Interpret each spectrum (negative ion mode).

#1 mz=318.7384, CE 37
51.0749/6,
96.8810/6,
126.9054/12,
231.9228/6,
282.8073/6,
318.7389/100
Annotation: Likely inorganic or metal-containing ion. (p = 0.65). RT = 36.8 min

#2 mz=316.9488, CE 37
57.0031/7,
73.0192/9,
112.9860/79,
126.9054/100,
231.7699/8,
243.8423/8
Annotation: Likely inorganic or metal-containing ion. (p = 0.65) The spectrum may be mixed. RT = 36.9 min

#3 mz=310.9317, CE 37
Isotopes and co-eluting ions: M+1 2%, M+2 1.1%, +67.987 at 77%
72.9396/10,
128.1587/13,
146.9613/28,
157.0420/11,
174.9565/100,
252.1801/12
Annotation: Likely inorganic or metal-containing ion. (p = 0.65). RT = 36.9 min

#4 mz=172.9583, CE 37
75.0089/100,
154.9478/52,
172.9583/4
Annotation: Losses from the precursor: H2O to 154.9478. No formula scored well. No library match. The spectrum may be mixed. RT = 37.0 min

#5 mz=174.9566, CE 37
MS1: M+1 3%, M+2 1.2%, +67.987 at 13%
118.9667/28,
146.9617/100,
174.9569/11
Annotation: Likely inorganic or metal-containing ion. (p = 0.80). RT = 37.0 min

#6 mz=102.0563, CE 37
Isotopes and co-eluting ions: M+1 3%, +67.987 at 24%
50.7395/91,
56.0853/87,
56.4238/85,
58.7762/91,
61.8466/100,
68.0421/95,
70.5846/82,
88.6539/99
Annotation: Best ion formula, uncertain: C4H8NO2-. May be an in-source fragment. Some main peaks are unassigned, so the spectrum may be mixed. RT = 37.0 min

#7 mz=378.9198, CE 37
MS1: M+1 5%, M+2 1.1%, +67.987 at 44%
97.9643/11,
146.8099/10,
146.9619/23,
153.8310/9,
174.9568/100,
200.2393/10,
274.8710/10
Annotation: Likely inorganic or metal-containing ion. A better scan would help confirm this. (p = 0.78). RT = 37.0 min

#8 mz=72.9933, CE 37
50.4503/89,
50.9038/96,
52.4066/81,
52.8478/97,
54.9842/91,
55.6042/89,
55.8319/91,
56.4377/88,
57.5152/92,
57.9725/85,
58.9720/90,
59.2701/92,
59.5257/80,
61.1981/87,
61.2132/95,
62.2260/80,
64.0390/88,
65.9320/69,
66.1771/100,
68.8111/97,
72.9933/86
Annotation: Ion C2HO3-, likely [M-H]- of C2H2O3; structure open. Some main peaks are unassigned, so the spectrum may be mixed. RT = 37.1 min

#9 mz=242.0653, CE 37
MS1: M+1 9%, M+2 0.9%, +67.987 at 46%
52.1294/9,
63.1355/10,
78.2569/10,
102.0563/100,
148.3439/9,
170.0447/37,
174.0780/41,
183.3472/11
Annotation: Ion C8H13NNaO6-, likely [M-H+HCOONa]- of C7H13NO4; structure open. Likely class: Carboxylic acids and derivatives. Another ion of the same compound would help confirm this. (p = 0.92). RT = 37.1 min.
Peaks:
  102.0563 C4H8NO2-
  170.0447 C5H9NNaO4- (C3H4O2 lost)
  174.0780 C7H12NO4- (CHNaO2 lost)

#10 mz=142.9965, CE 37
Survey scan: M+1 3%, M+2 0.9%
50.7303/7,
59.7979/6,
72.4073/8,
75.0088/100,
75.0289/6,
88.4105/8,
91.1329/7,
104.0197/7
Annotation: Best ion formula, uncertain: C3H4NaO5-. Another ion of the same compound would help confirm this. (p = 0.67). RT = 37.2 min.
Peaks:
  75.0088 C2H3O3- (CHNaO2 lost)

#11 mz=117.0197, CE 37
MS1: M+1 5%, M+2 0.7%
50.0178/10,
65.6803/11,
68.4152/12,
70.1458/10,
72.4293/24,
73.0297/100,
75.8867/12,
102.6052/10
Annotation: Ion C4H5O4-, likely [M-H]- of C4H6O4; structure open. (p = 0.98). RT = 37.2 min.
Candidates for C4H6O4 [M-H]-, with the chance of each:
  Succinic acid, O=C(O)CCC(=O)O (0.41)
  Methylmalonic acid, CC(C(=O)O)C(=O)O (0.06)
  something else (0.53)
Peaks:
  73.0297 C3H5O2- (CO2 lost)

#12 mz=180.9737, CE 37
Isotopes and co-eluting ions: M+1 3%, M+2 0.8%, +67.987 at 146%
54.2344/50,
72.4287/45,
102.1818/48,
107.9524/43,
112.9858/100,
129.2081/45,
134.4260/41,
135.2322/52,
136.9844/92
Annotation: Best ion formula, uncertain: C3HF3NaO4-. Another ion of the same compound would help confirm this. Some main peaks are unassigned, so the spectrum may be mixed. RT = 37.2 min

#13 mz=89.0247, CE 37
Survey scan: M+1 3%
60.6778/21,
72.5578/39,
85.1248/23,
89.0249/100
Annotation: Composition C3H5O3-; not identified further. A better scan would help confirm this. RT = 37.2 min

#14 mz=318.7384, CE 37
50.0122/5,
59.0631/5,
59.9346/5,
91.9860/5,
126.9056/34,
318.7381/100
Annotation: Likely inorganic or metal-containing ion. (p = 0.65). RT = 37.2 min

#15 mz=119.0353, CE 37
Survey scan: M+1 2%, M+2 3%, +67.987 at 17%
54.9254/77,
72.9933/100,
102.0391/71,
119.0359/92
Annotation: Composition C4H7O4-; not identified further. RT = 37.2 min

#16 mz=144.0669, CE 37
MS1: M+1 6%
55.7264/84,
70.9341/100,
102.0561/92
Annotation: Composition C6H10NO3-; not identified further. A better scan would help confirm this. Some main peaks are unassigned, so the spectrum may be mixed. RT = 37.2 min

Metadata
Organism: Mus musculus
Acquired on: Thermo Q Exactive Plus Orbitrap
Study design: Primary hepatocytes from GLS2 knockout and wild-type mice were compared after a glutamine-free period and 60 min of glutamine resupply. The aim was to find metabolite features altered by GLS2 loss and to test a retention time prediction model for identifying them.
This injection: treatment: 5 mM glutamine resupply after glutamine-free medium; material: primary hepatocytes; genotype: wild type; time: 60 min after glutamine; chromatography: Other; HILICpak VT50 2D column (150 mm x 2.0 mm, 5 µm particle size, Shodex, Japan)
Data set: GLS2KO vs WT mouse hepatocytes
